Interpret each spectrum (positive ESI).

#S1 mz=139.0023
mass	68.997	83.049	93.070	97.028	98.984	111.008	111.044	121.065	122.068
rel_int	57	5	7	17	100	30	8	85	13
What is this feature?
Best ion formula, uncertain: C6H3O4+. Some main peaks are unassigned, so the spectrum may be mixed. Elutes at 0.5 min.

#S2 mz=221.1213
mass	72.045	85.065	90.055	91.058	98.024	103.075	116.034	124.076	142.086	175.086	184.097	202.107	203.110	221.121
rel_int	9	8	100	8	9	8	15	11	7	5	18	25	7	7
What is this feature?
Likely pantothenic acid, CC(C)(CO)C(O)C(=O)NCCC(=O)O (C9H17NO5, [M+H]+). What was isolated is the M+1 isotope of that ion. Elutes at 0.6 min.

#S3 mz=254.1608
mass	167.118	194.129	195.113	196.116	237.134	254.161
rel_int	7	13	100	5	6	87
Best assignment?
[M+H]+ of C11H19N5O2; a weak lead is Verpacamide A, NC(N)=NCCCC1NC(=O)C2CCCN2C1=O or something close to it. Likely class: Carboxylic acids and derivatives. Elutes at 0.4 min.
Peaks: 254.161: C11H20N5O2+ precursor | 237.134: C11H17N4O2+ (loss of NH3) | 195.113: C10H15N2O2+ (loss of CH5N3) | 194.129: C10H16N3O+ (loss of CH4N2O) | 167.118: C9H15N2O+ (loss of C2H5N3O)
Chance of each structure for C11H19N5O2 [M+H]+: 0.51 Verpacamide A, NC(N)=NCCCC1NC(=O)C2CCCN2C1=O | 0.49 other

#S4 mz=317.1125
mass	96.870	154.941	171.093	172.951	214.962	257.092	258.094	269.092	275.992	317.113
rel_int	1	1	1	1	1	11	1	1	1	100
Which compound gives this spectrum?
Candidate ion formulas, none certain: C16H17N2O5+ (41% of fragment height). Mass differences fit C2H4O2 to 257.092. Elutes at 0.6 min.

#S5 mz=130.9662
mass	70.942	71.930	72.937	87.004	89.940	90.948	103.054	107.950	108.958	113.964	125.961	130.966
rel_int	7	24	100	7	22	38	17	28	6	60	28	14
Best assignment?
Likely inorganic or metal-containing ion. Elutes at 0.6 min.

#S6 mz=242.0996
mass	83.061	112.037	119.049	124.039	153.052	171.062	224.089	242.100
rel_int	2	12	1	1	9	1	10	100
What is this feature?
Likely pantothenic acid, CC(C)(CO)C(O)C(=O)NCCC(=O)O (C9H17NO5, [M+Na]+). Elutes at 0.6 min.
Peaks: 242.100: C9H17NNaO5+ precursor | 224.089: C9H15NNaO4+ (loss of H2O) | 171.062: C6H12NaO4+ (loss of C3H5NO) | 153.052: C6H10NaO3+ (loss of C3H7NO2) | 124.039: C6H6NO2+ | 119.049: C8H7O+ | 112.037: C3H7NNaO2+
Chance of each structure for C9H17NO5 [M+Na]+: 0.85 pantothenic acid, CC(C)(CO)C(O)C(=O)NCCC(=O)O | 0.15 other

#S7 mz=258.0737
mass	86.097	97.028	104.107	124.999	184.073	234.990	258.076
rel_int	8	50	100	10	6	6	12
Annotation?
Likely pantothenic acid, CC(C)(CO)C(O)C(=O)NCCC(=O)O (C9H17NO5, [M+K]+). This ion alone may not settle the call. Elutes at 0.6 min.
Peaks: 258.076: C9H17KNO5+ precursor | 184.073: C7H15KNO2+ (loss of C2H2O3) | 124.999: C4H6KO2+ | 104.107: C5H14NO+ | 97.028: C5H5O2+ | 86.097: C5H12N+

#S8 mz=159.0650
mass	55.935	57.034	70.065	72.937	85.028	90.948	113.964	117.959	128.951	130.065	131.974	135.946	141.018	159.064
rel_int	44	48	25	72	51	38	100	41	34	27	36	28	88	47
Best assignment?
Fragments with one fitting formula: 85.028 C4H5O2+. Elutes at 0.5 min.

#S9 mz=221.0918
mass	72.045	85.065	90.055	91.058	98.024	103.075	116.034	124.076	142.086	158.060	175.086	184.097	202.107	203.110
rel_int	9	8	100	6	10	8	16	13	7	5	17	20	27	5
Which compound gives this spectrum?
Best ion formula, uncertain: C11H13N2O3+. Elutes at 0.5 min.
Peaks: 175.086: C10H11N2O+ (loss of CH2O2) | 158.060: C10H8NO+ (loss of CH5NO2) | 124.076: C7H10NO+ (loss of C4H3NO2) | 116.034: C4H6NO3+ | 98.024: C4H4NO2+ | 90.055: C3H8NO2+ | 85.065: C5H9O+ | 72.045: C3H6NO+
Chance of each structure for C11H12N2O3 [M+H]+: 0.15 Oxindolylalanine, NC(CC1C(=O)Nc2ccccc21)C(=O)O | 0.85 other

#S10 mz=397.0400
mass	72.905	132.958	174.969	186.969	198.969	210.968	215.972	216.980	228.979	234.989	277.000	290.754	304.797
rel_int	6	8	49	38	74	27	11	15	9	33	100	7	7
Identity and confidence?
Likely inorganic or metal-containing ion. Elutes at 0.5 min.

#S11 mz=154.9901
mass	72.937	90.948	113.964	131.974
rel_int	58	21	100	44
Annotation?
Likely inorganic or metal-containing ion. Elutes at 0.6 min.

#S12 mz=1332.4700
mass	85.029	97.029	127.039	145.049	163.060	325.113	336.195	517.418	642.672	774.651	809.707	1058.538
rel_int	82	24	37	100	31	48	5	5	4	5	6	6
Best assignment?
Fragments with one fitting formula: 163.060 C6H11O5+, 145.049 C6H9O4+, 127.039 C6H7O3+, 97.029 C5H5O2+, 85.029 C4H5O2+. Commonly read as 163.060 (hexose oxonium), though other structures fit. Elutes at 0.5 min.

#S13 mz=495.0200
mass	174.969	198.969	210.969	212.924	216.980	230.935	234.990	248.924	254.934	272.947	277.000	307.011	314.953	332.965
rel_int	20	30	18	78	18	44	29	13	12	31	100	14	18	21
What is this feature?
Likely inorganic or metal-containing ion. Elutes at 0.5 min.

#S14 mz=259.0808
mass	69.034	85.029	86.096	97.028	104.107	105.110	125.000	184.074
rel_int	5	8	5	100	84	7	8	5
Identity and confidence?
Best ion formula, uncertain: C11H15O7+. This ion alone may not settle the call. Elutes at 0.5 min.
Peaks: 97.028: C5H5O2+ | 85.029: C4H5O2+ | 69.034: C4H5O+

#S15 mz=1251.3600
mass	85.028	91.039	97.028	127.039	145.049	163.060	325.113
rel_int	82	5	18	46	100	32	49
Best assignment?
Fragments with one fitting formula: 163.060 C6H11O5+, 145.049 C6H9O4+, 127.039 C6H7O3+, 97.028 C5H5O2+, 91.039 C3H7O3+, 85.028 C4H5O2+. Commonly read as 163.060 (hexose oxonium), though other structures fit. Elutes at 0.5 min.

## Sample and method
Instrument: Q Exactive
Preparation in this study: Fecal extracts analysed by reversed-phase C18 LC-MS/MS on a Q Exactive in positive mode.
Run type: medium control
Project: ONR Primary - Rat - fecal
